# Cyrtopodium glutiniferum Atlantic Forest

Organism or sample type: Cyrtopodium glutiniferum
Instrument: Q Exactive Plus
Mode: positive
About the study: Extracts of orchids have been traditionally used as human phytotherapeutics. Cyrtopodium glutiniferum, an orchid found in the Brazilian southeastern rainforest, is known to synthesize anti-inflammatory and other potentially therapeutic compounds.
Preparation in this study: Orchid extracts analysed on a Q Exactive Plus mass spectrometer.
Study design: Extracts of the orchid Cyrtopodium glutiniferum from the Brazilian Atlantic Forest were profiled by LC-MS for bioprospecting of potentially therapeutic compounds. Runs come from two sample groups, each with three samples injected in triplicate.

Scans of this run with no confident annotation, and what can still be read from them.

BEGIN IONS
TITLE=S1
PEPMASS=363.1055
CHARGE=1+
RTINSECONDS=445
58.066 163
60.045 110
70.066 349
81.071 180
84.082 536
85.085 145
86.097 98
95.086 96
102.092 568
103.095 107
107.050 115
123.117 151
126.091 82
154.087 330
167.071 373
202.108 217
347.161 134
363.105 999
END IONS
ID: Low-mass fragments fit 154.087 C8H12NO2+, 126.091 C7H12NO+, 123.117 C9H15+, 107.050 C7H7O+, 102.092 C5H12NO+, 95.086 C7H11+, 86.097 C5H12N+, 84.082 C5H10N+, 81.071 C6H9+.

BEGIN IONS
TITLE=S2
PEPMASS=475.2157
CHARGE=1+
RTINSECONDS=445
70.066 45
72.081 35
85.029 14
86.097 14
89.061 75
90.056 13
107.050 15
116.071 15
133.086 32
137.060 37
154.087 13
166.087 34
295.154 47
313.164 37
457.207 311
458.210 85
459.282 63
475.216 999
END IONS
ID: Losses from the precursor: H2O to 457.207, C6H10O5 to 313.164, C6H12O6 to 295.154. Low-mass fragments fit 137.060 C8H9O2+, 133.086 C6H13O3+, 89.061 C4H9O2+, 72.081 C4H10N+, 70.066 C4H8N+. Ranked ion formulas (unconfirmed): C21H32N4NaO7+, score 0.15.

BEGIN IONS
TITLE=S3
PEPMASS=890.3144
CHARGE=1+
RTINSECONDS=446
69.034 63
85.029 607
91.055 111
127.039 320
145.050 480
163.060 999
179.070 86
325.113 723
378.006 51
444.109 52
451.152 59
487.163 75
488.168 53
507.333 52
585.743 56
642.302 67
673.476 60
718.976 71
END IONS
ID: Low-mass fragments fit 127.039 C6H7O3+, 91.055 C7H7+, 85.029 C4H5O2+, 69.034 C4H5O+.

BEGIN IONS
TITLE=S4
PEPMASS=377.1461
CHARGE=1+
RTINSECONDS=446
57.034 65 C3H5O+
69.034 102 C4H5O+
70.066 45 C4H8N+
75.045 27
81.034 47 C5H5O+
99.045 59 C5H7O2+
107.050 61 C7H7O+
137.060 168 C8H9O2+
167.070 42 C9H11O3+
172.087 136 C10H10N3+
179.071 69 C10H11O3+
181.086 999 C10H13O3+
193.086 64 C11H13O3+
205.086 63 C12H13O3+
216.077 108 C11H10N3O2+
243.088 652
244.091 115
377.146 979 C17H21N4O6+ precursor
END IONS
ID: Tentatively Riboflavin, Cc1cc2nc3c(=O)[nH]c(=O)nc-3n(CC(O)C(O)C(O)CO)c2cc1C (C17H20N4O6, [M+H]+). Confidence 0.69.
Possible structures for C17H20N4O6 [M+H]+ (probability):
  Riboflavin, Cc1cc2nc3c(=O)[nH]c(=O)nc-3n(CC(O)C(O)C(O)CO)c2cc1C 0.69
  Cc1cc2nc3[nH]c(=O)n(CC(O)C(O)C(O)CO)c(=O)c3nc2cc1C 0.11
  Cc1cc2nc(-c3nnco3)c(=O)n(CC(O)C(O)C(O)CO)c2cc1C 0.07
  Cc1cccc2c1nc1c(=O)n(C)c(=O)nc-1n2CC(O)C(O)C(O)CO 0.04
  other 0.09

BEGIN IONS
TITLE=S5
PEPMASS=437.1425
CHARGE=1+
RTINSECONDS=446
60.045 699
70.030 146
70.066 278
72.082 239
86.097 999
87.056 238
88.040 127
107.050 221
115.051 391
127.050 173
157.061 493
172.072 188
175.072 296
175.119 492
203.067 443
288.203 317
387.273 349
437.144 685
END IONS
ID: Low-mass fragments fit 157.061 C6H9N2O3+, 127.050 C5H7N2O2+, 115.051 C4H7N2O2+, 107.050 C7H7O+, 88.040 C3H6NO2+, 87.056 C3H7N2O+, 86.097 C5H12N+, 72.082 C4H10N+, 70.066 C4H8N+.

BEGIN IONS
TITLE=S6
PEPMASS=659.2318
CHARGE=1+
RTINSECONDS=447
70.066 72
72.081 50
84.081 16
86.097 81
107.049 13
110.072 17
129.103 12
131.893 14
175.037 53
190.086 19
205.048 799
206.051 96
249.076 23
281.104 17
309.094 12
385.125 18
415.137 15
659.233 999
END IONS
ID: Low-mass fragments fit 86.097 C5H12N+, 72.081 C4H10N+.

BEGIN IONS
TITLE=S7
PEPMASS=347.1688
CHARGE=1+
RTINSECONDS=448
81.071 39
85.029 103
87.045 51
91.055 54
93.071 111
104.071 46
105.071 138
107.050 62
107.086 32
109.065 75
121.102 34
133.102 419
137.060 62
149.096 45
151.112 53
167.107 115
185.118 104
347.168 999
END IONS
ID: Low-mass fragments fit 151.112 C10H15O+, 133.102 C10H13+, 121.102 C9H13+, 109.065 C7H9O+, 107.086 C8H11+, 107.050 C7H7O+, 105.071 C8H9+, 104.071 C4H10NO2+, 93.071 C7H9+, 91.055 C7H7+, 87.045 C4H7O2+, 85.029 C4H5O2+, 81.071 C6H9+.

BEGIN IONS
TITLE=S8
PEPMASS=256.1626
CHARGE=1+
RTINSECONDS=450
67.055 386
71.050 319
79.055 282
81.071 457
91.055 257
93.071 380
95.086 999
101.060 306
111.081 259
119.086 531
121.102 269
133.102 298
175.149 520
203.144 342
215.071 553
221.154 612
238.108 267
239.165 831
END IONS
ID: Low-mass fragments fit 101.060 C5H9O2+.

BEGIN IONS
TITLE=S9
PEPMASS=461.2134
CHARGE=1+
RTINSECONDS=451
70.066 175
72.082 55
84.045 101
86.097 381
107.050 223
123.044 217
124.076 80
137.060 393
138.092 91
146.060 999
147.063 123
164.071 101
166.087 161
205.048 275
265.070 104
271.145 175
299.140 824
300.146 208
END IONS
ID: Low-mass fragments fit 146.060 C9H8NO+, 138.092 C8H12NO+, 137.060 C8H9O2+, 124.076 C7H10NO+, 123.044 C7H7O2+, 107.050 C7H7O+, 86.097 C5H12N+, 84.045 C4H6NO+.

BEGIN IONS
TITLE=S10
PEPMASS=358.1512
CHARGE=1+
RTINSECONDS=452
86.097 784 C5H12N+
107.050 300 C7H7O+
132.102 524 C6H14NO2+
136.062 772 C5H6N5+
137.060 757 C8H9O2+
137.071 314 C7H9N2O+
143.082 999 C6H11N2O2+
143.118 375 C7H15N2O+
155.082 425 C7H11N2O2+
171.077 289 C7H11N2O3+
179.107 273 C11H15O2+
183.077 324 C8H11N2O3+
189.124 607
197.118 799 C11H17O3+
242.104 511 C12H12N5O+
313.107 244 C16H15N3O4+•
314.172 347
358.153 303 C17H20N5O4+ precursor
END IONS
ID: Likely formula C17H19N5O4 ([M+H]+, ion C17H20N5O4+). A better scan would help confirm this. Confidence 0.88.
Possible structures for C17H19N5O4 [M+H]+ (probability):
  OCC1OC(n2cnc3c(NCc4ccc(O)cc4)ncnc32)CC1O 0.15
  other 0.85

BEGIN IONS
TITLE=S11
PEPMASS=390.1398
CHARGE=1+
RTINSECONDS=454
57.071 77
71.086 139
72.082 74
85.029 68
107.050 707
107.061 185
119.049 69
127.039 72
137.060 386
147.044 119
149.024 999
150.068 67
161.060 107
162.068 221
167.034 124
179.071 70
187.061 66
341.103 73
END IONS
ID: Ranked ion formulas (unconfirmed): C16H24NO10+, score 0.85. Under C16H24NO10+: main product ions: 187.061 C8H11O5+, 179.071 C10H11O3+, 167.034 C8H7O4+, 161.060 C10H9O2+, 149.024 C8H5O3+, 147.044 C9H7O2+, 137.060 C8H9O2+, 127.039 C6H7O3+, 119.049 C8H7O+, 107.050 C7H7O+, 85.029 C4H5O2+, 71.086 C5H11+, 57.071 C4H9+.

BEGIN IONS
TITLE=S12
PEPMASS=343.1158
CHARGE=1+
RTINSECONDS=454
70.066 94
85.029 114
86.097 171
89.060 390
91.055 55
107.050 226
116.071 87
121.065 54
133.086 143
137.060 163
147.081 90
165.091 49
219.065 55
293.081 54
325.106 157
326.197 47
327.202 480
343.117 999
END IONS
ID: Losses from the precursor: H2O to 325.106. Low-mass fragments fit 147.081 C10H11O+, 133.086 C6H13O3+, 121.065 C8H9O+, 116.071 C5H10NO2+, 107.050 C7H7O+, 91.055 C7H7+, 89.060 C4H9O2+, 86.097 C5H12N+, 85.029 C4H5O2+, 70.066 C4H8N+.

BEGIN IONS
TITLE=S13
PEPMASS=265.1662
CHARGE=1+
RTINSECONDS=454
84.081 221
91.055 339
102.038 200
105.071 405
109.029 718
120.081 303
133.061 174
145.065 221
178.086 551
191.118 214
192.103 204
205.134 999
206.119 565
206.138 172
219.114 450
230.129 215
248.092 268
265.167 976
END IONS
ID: Losses from the precursor: H2O + NH3 to 230.129. Ranked ion formulas (unconfirmed): C13H21N4O2+, score 0.84. If right, neutral C13H20N4O2, [M+H]+. Under C13H21N4O2+: fragment formulas: 219.114 C12H15N2O2+, 206.119 C12H16NO2+, 205.134 C12H17N2O+, 192.103 C11H14NO2+, 178.086 C10H12NO2+, 145.065 C10H9O+, 120.081 C8H10N+, 109.029 C6H5O2+, 105.071 C8H9+, 91.055 C7H7+, 84.081 C5H10N+.

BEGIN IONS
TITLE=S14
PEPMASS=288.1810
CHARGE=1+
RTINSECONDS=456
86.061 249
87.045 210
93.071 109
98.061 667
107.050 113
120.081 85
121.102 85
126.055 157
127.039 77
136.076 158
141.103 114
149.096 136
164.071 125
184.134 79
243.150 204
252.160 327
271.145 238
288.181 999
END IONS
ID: Losses from the precursor: 2 H2O to 252.160. Ranked ion formulas (unconfirmed): C14H26NO5+, score 0.50. If right, neutral C14H25NO5, [M+H]+. Under C14H26NO5+: assigned ions: 252.160 C14H22NO3+, 184.134 C10H18NO2+, 149.096 C10H13O+, 136.076 C8H10NO+, 127.039 C6H7O3+, 126.055 C6H8NO2+, 121.102 C9H13+, 120.081 C8H10N+, 107.050 C7H7O+, 98.061 C5H8NO+, 93.071 C7H9+, 87.045 C4H7O2+, 86.061 C4H8NO+.

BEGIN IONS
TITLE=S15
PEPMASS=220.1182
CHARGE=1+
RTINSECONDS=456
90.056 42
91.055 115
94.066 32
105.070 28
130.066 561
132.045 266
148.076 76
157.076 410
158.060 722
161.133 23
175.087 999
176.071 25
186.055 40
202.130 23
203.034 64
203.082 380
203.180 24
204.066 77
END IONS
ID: The ion is C9H18NO5+. A better scan would help confirm this. Much of the strong signal is not assigned to this ion.

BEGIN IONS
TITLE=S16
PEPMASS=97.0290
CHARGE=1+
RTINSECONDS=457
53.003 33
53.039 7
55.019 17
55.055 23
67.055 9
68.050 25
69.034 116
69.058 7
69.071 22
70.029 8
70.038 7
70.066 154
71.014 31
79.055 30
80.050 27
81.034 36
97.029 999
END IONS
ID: Losses from the precursor: CO to 69.034, C2H2O to 55.019. Low-mass fragments fit 81.034 C5H5O+.

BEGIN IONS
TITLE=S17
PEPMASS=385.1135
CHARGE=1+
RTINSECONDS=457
69.034 143 C4H5O+
85.029 369 C4H5O2+
91.055 999 C7H7+
97.029 341 C5H5O2+
108.045 155
109.029 287 C6H5O2+
115.039 141 C5H7O3+
117.070 204 C9H9+
127.039 200 C6H7O3+
145.050 206 C6H9O4+
145.065 400 C10H9O+
161.060 226 C10H9O2+
179.071 443 C10H11O3+
189.055 198 C11H9O3+
271.097 433 C16H15O4+
295.099 134
321.095 107
369.120 110
END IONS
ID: Ion formula probably C17H21O10+. Confidence 0.82.

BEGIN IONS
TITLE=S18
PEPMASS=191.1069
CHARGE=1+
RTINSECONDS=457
71.050 212 C4H7O+
79.055 223 C6H7+
91.055 684 C7H7+
93.071 237 C7H9+
103.055 181 C8H7+
105.070 999 C8H9+
107.086 257 C8H11+
117.070 206 C9H9+
119.086 959 C9H11+
121.102 172 C9H13+
131.050 167 C9H7O+
131.086 345 C10H11+
133.065 837 C9H9O+
133.102 278 C10H13+
145.101 286 C11H13+
149.096 167 C10H13O+
173.133 397
191.104 298
END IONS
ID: Likely formula C12H14O2 ([M+H]+, ion C12H15O2+). Confidence 0.85.
Possible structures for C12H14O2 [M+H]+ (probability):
  Ligustilide, CCCC=C1OC(=O)C2=C1CCC=C2 0.39
  other 0.61

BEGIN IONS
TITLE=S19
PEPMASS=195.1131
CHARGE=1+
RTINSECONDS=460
79.055 255 C6H7+
81.071 241 C6H9+
89.060 276
93.070 379 C7H9+
122.061 390 C7H8NO+
124.076 273 C7H10NO+
135.117 325
136.076 318 C8H10NO+
149.108 614 C9H13N2+
150.091 338 C9H12NO+
151.124 304 C9H15N2+
154.086 247 C8H12NO2+
168.102 292 C9H14NO2+
177.104 269
177.139 999
178.086 394
178.124 547
195.116 275
END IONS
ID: The ion is C10H15N2O2+. Confidence 0.99.

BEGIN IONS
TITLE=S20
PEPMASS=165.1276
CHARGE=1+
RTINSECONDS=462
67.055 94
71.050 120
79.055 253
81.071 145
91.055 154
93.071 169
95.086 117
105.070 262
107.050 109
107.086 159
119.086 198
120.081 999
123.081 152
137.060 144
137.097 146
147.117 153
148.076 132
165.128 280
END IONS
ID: Losses from the precursor: H2O to 147.117, C2H4 to 137.097, C3H6 to 123.081, C2H6O to 119.086. Low-mass fragments fit 147.117 C11H15+, 137.097 C9H13O+, 123.081 C8H11O+, 120.081 C8H10N+, 119.086 C9H11+, 107.086 C8H11+, 107.050 C7H7O+, 105.070 C8H9+, 95.086 C7H11+, 93.071 C7H9+, 91.055 C7H7+, 81.071 C6H9+, 79.055 C6H7+.

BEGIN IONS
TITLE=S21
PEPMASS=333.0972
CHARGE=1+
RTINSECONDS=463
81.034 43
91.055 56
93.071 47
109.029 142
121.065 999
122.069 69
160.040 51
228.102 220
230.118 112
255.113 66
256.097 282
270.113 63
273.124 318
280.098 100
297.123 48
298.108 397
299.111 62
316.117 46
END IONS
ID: The ion is C17H17O7+. This ion alone may not settle the call. Much of the strong signal is not assigned to this ion.

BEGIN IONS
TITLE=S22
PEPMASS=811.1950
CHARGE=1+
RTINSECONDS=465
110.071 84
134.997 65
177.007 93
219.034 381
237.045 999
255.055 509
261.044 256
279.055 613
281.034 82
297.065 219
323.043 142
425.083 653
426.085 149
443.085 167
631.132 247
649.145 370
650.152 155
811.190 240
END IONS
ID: Losses from the precursor: C6H10O5 to 649.145, C6H12O6 to 631.132. Low-mass fragments fit 110.071 C5H8N3+.

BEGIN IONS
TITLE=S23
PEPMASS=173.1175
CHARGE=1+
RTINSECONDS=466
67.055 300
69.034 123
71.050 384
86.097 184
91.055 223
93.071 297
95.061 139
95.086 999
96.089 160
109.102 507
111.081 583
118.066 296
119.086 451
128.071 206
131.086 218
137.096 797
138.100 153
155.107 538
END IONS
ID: Losses from the precursor: H2O to 155.107, 2 H2O to 137.096, 3 H2O to 119.086, CH2O2 + H2O to 109.102. Low-mass fragments fit 128.071 C6H10NO2+, 111.081 C7H11O+, 109.102 C8H13+, 95.086 C7H11+, 69.034 C4H5O+.

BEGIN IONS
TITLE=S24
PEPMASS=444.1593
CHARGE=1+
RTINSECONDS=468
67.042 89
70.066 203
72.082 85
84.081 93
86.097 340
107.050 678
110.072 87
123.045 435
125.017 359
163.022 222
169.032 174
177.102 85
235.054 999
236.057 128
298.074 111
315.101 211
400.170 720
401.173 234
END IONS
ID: Losses from the precursor: CO2 to 400.170. Ranked ion formulas (unconfirmed): C22H26N3O5S+, score 0.85. If right, neutral C22H25N3O5S, [M+H]+. Under C22H26N3O5S+: assigned ions: 400.170 C21H26N3O3S+, 235.054 C11H11N2O2S+, 177.102 C10H13N2O+, 169.032 C8H9O2S+, 163.022 C9H7OS+, 125.017 C5H5N2S+, 123.045 C7H7O2+, 110.072 C5H8N3+, 107.050 C7H7O+, 86.097 C5H12N+, 84.081 C5H10N+, 72.082 C4H10N+, 70.066 C4H8N+.

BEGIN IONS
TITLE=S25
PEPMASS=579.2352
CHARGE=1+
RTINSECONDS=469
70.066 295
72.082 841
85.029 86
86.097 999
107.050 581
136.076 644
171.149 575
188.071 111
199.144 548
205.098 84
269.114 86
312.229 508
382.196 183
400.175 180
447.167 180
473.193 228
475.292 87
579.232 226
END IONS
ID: Low-mass fragments fit 136.076 C8H10NO+, 107.050 C7H7O+, 86.097 C5H12N+, 85.029 C4H5O2+, 72.082 C4H10N+, 70.066 C4H8N+.
